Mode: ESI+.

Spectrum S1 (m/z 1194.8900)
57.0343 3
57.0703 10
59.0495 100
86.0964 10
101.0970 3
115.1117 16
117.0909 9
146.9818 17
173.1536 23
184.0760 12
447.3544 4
Low-mass fragments fit 86.0964 C5H12N+, 59.0495 C3H7O+, 57.0703 C4H9+. No confident formula. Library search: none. Retention time: 373 s.

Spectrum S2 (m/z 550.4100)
81.0704 58 C6H9+
93.0705 82 C7H9+
95.0858 85 C7H11+
105.0702 67 C8H9+
107.0866 63
119.0863 76 C9H11+
121.1019 64 C9H13+
131.0868 45
133.1021 57 C10H13+
145.1029 58
159.1178 63 C12H15+
173.1341 100
Ion formula C32H56NO6+; adduct and structure open. Retention time: 380 s.
Structure candidates for C32H52O6 [M+NH4]+, most likely first: alisol A 24-acetate, CC(=O)OC(C(O)CC(C)C1=C2CC(O)C3C4(C)CCC(=O)C(C)(C)C4CCC3(C)C2(C)CC1)C(C)(C)O 14%; C=C(C=CCC(COCCO)C1CCC2(C(CCCO)C(=C(C)C=O)CCC2(C)O)C1O)CCC=C(C)C (in silico) 3%; something else 83%

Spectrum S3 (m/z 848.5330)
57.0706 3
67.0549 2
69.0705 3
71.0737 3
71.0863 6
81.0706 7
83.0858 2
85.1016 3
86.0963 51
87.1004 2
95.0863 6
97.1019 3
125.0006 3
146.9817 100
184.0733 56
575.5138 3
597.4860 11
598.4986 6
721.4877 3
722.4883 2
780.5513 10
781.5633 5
Low-mass fragments fit 95.0863 C7H11+, 86.0963 C5H12N+, 81.0706 C6H9+, 71.0863 C5H11+. No confident formula. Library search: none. Retention time: 380 s.

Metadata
Organism: Homo sapiens
MS platform: Q Exactive
Preparation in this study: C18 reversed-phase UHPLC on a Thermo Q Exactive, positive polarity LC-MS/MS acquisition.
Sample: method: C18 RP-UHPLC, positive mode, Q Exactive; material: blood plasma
Study: ONR HumanStudy
Keywords: Sleep
